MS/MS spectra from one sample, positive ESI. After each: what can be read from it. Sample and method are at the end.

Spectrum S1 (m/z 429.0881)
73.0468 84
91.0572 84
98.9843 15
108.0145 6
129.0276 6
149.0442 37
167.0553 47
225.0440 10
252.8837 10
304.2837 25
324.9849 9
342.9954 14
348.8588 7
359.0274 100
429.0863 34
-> Reads as siloxane background ion. (p = 0.95). RT 17.6 min. Collision energy 40.

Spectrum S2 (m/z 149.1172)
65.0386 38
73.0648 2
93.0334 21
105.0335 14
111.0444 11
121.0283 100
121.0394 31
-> Tentative composition C7H17O3+. The spectrum may be mixed. RT 17.7 min. Collision energy 40.

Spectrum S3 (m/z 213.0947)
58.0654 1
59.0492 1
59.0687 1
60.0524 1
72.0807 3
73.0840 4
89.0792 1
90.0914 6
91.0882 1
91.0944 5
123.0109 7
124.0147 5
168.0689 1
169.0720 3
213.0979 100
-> Small ions: 90.0914 C4H12NO+, 59.0492 C3H7O+, 58.0654 C3H8N+. No formula scored well. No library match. The spectrum may be mixed. RT 17.6 min. Collision energy 40.

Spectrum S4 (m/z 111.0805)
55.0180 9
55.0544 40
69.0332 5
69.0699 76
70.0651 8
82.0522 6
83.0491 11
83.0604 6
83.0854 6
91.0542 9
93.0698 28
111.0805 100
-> Losses from the precursor: H2O to 93.0698, C2H2O to 69.0699. Small ions: 93.0698 C7H9+, 83.0854 C6H11+, 83.0604 C4H7N2+, 83.0491 C5H7O+, 70.0651 C4H8N+, 69.0699 C5H9+, 69.0332 C4H5O+, 55.0544 C4H7+, 55.0180 C3H3O+. No formula scored well. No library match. The spectrum may be mixed. RT 17.7 min. Collision energy 40.

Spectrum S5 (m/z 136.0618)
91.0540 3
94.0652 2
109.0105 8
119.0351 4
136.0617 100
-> The ion is C5H6N5+. The spectrum may be mixed. RT 17.5 min. Collision energy 40.

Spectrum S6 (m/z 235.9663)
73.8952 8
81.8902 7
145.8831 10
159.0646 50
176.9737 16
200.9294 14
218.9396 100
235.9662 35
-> Reads as inorganic or metal-containing ion. (p = 0.80). RT 17.6 min. Collision energy 40.

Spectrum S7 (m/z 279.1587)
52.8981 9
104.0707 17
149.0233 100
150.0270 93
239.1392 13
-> [M+H]+ of C16H22O4; a weak lead is Dibutyl phthalate, CCCCOC(=O)c1ccccc1C(=O)OCCCC or something close to it. Some main peaks are unassigned, so the spectrum may be mixed. RT 17.6 min. Collision energy 40.

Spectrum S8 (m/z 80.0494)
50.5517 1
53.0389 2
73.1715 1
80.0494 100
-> The ion is C5H6N+. This ion alone may not settle the call. RT 17.7 min. Collision energy 40.

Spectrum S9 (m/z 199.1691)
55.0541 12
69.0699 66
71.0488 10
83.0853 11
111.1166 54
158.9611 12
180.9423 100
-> The ion is C12H23O2+. (p = 0.97) The spectrum may be mixed. RT 17.5 min. Collision energy 40.
Peaks: 55.0541: C4H7+; 69.0699: C5H9+; 71.0488: C4H7O+; 83.0853: C6H11+; 111.1166: C8H15+ loss of C4H8O2

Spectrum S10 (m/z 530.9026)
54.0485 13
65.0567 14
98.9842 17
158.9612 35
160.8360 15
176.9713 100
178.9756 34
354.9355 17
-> Reads as inorganic or metal-containing ion. (p = 0.80). RT 17.7 min. Collision energy 40.

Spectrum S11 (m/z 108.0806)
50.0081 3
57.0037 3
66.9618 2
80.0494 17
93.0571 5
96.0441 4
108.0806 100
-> Tentative composition C7H10N+. This ion alone may not settle the call. (p = 0.79). RT 17.4 min. Collision energy 40.
Peaks: 80.0494: C5H6N+ loss of C2H4; 93.0571: C6H7N+•; 108.0806: C7H10N+ (precursor)

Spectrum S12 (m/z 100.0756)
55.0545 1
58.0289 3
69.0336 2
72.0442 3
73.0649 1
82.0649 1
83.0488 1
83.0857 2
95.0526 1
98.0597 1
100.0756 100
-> Likely formula C5H9NO ([M+H]+, ion C5H10NO+). (p = 0.84). RT 17.5 min. Collision energy 40.
Peaks: 55.0545: C4H7+ loss of CH3NO; 58.0289: C2H4NO+ loss of C3H6; 69.0336: C4H5O+ loss of CH5N; 72.0442: C3H6NO+ loss of C2H4; 73.0649: C4H9O+ loss of HCN; 82.0649: C5H8N+ loss of H2O; 83.0488: C5H7O+ loss of NH3; 100.0756: C5H10NO+ (precursor)
Ranked candidates for C5H9NO [M+H]+: Butyl isocyanate, CCCCN=C=O: 8%; 4-ethylazetidin-2-one, CCC1CC(=O)N1: 7%; other: 85%

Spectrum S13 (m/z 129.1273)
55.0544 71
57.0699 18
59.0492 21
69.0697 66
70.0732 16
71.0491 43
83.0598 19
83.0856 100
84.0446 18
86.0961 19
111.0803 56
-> Losses from the precursor: C2H6O to 83.0856. Small ions: 86.0961 C5H12N+, 83.0856 C6H11+, 71.0491 C4H7O+, 69.0697 C5H9+, 59.0492 C3H7O+, 57.0699 C4H9+, 55.0544 C4H7+. No formula scored well. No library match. The spectrum may be mixed. RT 17.6 min. Collision energy 40.

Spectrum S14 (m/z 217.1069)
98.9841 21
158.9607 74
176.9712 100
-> Reads as inorganic or metal-containing ion. (p = 0.80). RT 17.6 min. Collision energy 40.

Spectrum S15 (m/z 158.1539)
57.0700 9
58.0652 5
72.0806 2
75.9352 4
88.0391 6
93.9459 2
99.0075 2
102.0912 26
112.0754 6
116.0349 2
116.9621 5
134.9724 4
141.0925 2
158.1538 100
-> The ion is C9H20NO+. A better scan would help confirm this. (p = 0.96). RT 17.5 min. Collision energy 40.
Peaks: 57.0700: C4H9+; 58.0652: C3H8N+; 72.0806: C4H10N+ loss of C5H10O; 102.0912: C5H12NO+ loss of C4H8; 158.1538: C9H20NO+ (precursor)

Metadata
Acquired on: Thermo Q Exactive HF-X Orbitrap
Sample metadata: run type: pooled QC; method: data-dependent MS/MS, positive mode; material: Brain; chromatography: HILIC; SeQuant ZIC- pHILIC (150 x 2.1mm,5um)
Data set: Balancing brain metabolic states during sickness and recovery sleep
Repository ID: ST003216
